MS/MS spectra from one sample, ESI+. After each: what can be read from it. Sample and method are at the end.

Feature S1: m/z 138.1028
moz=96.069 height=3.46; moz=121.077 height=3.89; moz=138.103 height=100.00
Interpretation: Likely formula C7H11N3 ([M+H]+, ion C7H12N3+). A better scan would help confirm this. Estimated probability 0.87. Retention time: 14.6 min.
Chance of each structure for C7H11N3 [M+H]+: 5-methyl-2,3,3a,4-tetrahydro-1H-imidazo[4,5-b]pyridine, CC1=CC=C2NCNC2N1, p=0.25; not listed, p=0.75

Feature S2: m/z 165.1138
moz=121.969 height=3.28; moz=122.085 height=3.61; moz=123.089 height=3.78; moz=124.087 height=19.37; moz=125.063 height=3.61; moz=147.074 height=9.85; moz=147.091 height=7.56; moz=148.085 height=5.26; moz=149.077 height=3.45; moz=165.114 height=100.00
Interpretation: Tentative composition C8H13N4+. A better scan would help confirm this. Retention time: 14.5 min.

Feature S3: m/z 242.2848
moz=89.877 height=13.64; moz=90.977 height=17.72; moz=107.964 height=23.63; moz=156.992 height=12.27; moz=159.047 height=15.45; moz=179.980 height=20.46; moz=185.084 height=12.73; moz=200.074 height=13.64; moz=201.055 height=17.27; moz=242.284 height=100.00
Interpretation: Tentative composition C16H36N+. A better scan would help confirm this. Much of the strong signal is not assigned to this ion. Retention time: 14.5 min.

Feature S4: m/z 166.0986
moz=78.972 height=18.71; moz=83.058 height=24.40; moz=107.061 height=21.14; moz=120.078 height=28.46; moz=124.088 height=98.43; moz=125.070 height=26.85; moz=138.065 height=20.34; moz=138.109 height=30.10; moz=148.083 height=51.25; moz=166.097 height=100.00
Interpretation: Tentative composition C8H12N3O+. A better scan would help confirm this. Retention time: 14.4 min.

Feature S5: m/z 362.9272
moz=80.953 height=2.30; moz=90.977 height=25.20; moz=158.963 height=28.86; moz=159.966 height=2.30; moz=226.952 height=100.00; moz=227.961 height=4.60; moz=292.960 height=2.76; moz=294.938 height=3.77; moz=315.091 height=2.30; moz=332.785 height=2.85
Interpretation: Reads as inorganic or metal-containing ion. Estimated probability 0.80. Retention time: 14.6 min.

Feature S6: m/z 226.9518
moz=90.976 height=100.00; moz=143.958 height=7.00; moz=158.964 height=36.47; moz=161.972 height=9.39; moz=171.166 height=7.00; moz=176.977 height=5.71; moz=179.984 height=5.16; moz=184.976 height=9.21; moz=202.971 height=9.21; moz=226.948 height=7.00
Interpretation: Reads as inorganic or metal-containing ion. Estimated probability 0.80. Retention time: 14.4 min.

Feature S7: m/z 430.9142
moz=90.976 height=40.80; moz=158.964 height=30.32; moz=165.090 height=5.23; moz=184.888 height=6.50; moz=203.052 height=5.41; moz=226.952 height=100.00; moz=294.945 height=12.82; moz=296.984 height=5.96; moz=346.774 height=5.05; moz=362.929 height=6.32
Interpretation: Reads as inorganic or metal-containing ion. Estimated probability 0.80. Retention time: 14.5 min.

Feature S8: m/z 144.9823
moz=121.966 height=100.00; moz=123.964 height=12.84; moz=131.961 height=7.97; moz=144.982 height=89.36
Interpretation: Reads as inorganic or metal-containing ion. Estimated probability 0.80. Retention time: 14.6 min.

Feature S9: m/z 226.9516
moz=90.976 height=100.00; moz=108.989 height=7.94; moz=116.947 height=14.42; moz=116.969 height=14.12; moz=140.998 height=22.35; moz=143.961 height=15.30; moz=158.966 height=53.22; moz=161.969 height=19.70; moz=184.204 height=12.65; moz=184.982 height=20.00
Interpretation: Reads as inorganic or metal-containing ion. A better scan would help confirm this. Estimated probability 0.78. Retention time: 14.4 min.

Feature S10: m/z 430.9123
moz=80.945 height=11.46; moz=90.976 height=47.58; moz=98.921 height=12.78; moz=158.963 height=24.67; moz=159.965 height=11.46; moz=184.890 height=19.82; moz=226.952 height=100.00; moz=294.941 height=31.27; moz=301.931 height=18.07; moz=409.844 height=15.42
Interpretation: Reads as inorganic or metal-containing ion. A better scan would help confirm this. Estimated probability 0.78. Retention time: 14.5 min.

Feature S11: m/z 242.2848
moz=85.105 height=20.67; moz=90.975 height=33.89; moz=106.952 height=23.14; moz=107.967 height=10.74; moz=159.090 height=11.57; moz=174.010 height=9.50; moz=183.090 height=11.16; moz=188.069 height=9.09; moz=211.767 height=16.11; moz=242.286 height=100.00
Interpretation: Tentative composition C16H36N+. A better scan would help confirm this. Much of the strong signal is not assigned to this ion. Retention time: 14.5 min.

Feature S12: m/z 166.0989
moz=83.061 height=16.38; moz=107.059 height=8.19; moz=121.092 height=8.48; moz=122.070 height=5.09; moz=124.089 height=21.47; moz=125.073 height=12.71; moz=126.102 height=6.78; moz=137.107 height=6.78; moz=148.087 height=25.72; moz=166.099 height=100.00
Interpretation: Ranked ion formulas (unconfirmed): C8H12N3O+ 0.54. Top candidate: [M+H]+ of C8H11N3O. Neutral losses: C2H2O to 124.089. By mass alone: 83.061 C4H7N2+. Retention time: 14.4 min.

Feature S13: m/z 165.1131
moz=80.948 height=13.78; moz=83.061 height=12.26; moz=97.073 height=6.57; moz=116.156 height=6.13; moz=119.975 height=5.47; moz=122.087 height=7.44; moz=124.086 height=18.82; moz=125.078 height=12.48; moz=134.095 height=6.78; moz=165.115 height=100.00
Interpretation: Tentative composition C8H13N4+. A better scan would help confirm this. Retention time: 14.4 min.

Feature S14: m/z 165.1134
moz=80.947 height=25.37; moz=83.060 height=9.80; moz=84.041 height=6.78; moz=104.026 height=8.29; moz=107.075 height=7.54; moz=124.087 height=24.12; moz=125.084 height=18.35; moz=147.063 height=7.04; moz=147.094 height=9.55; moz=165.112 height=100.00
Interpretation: Tentative composition C8H13N4+. Retention time: 14.4 min.

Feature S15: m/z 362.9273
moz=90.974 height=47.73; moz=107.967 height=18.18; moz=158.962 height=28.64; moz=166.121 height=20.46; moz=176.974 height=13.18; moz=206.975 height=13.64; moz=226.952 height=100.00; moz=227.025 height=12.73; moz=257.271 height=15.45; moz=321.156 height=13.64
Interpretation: Reads as inorganic or metal-containing ion. A better scan would help confirm this. Estimated probability 0.77. Retention time: 14.4 min.

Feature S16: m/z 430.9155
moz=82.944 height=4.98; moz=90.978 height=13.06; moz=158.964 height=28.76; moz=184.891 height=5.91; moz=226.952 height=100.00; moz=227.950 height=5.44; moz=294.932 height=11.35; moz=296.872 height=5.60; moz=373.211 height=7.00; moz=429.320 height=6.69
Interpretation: Reads as inorganic or metal-containing ion. Estimated probability 0.80. Retention time: 14.5 min.

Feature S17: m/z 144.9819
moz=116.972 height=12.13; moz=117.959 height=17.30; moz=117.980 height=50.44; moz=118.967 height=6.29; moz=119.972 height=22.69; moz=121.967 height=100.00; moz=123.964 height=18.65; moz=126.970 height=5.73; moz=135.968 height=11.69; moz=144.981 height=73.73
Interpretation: Reads as inorganic or metal-containing ion. Estimated probability 0.80. Retention time: 14.6 min.

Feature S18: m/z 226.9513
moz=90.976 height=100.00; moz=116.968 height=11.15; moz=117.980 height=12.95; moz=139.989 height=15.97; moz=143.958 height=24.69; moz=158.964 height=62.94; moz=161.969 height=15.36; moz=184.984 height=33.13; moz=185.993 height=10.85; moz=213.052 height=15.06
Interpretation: Reads as inorganic or metal-containing ion. A better scan would help confirm this. Estimated probability 0.78. Retention time: 14.4 min.

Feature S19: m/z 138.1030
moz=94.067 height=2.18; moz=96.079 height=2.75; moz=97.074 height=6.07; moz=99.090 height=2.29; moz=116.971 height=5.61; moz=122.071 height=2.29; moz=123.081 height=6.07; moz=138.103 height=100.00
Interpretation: The ion is C7H12N3+. A better scan would help confirm this. Retention time: 14.6 min.

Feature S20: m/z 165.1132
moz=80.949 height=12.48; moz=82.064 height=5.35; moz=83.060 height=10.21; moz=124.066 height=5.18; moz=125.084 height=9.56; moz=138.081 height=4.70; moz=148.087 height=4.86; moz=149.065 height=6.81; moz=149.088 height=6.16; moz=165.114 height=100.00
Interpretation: Tentative composition C8H13N4+. Retention time: 14.5 min.

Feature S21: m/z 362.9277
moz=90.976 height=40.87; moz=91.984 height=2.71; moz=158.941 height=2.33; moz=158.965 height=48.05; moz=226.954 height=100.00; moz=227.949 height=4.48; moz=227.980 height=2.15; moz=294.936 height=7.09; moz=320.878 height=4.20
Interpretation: Reads as inorganic or metal-containing ion. Estimated probability 0.80. Retention time: 14.6 min.

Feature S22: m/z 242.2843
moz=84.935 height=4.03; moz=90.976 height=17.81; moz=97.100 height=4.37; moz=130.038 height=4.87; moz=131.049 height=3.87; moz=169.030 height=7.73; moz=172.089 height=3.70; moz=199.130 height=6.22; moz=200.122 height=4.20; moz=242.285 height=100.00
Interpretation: Tentative composition C16H36N+. Retention time: 14.6 min.

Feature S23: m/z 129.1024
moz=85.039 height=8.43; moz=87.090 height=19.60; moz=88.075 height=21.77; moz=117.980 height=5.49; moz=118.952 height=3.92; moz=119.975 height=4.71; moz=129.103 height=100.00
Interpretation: Tentative composition C6H13N2O+. Estimated probability 0.68. Retention time: 14.6 min.

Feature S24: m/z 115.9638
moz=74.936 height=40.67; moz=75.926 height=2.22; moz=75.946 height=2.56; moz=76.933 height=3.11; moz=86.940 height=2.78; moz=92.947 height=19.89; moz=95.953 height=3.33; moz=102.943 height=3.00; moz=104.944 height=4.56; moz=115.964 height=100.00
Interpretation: Reads as inorganic or metal-containing ion. A better scan would help confirm this. Estimated probability 0.66. Retention time: 14.6 min.

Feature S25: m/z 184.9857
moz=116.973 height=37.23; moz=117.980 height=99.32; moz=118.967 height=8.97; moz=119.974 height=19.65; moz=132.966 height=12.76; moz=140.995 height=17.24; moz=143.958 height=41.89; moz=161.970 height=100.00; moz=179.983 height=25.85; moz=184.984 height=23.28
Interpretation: Reads as inorganic or metal-containing ion. Estimated probability 0.80. Retention time: 14.6 min.

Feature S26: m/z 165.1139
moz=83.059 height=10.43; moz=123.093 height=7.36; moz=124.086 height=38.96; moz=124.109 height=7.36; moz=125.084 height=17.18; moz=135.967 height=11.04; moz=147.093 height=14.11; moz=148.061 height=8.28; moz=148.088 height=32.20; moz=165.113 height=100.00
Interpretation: The ion is C8H13N4+. A better scan would help confirm this. Retention time: 14.5 min.

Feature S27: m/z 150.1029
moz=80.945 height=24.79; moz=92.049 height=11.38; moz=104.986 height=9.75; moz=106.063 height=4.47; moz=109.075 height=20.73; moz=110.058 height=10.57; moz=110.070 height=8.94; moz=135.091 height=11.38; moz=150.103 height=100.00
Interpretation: Tentative composition C8H12N3+. A better scan would help confirm this. Retention time: 14.4 min.

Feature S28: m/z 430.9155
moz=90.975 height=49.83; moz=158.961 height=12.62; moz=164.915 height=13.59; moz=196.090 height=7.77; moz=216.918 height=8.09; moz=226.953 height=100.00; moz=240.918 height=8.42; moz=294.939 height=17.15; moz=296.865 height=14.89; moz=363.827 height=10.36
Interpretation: Reads as inorganic or metal-containing ion. A better scan would help confirm this. Estimated probability 0.77. Retention time: 14.5 min.

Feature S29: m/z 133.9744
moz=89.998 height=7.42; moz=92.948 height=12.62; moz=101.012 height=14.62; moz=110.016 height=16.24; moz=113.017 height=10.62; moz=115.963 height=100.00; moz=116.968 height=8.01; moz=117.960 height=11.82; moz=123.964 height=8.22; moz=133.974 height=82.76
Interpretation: Reads as inorganic or metal-containing ion. A better scan would help confirm this. Estimated probability 0.78. Retention time: 14.7 min.

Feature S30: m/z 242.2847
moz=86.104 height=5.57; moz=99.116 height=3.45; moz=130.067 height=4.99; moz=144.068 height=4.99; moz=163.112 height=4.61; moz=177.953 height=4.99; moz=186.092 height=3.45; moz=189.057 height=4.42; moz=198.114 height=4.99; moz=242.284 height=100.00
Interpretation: Tentative composition C16H36N+. Retention time: 14.6 min.

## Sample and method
Organism or sample type: Citrus sinensis
Mass spectrometer: maXis 4G
Preparation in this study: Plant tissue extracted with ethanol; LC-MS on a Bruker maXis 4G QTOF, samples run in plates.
Genotype: rootstock: Sour Orange
Hlb disease rating: 4.5
Strain: Parson Brown
Material: Leaf
Health: Sick
Project: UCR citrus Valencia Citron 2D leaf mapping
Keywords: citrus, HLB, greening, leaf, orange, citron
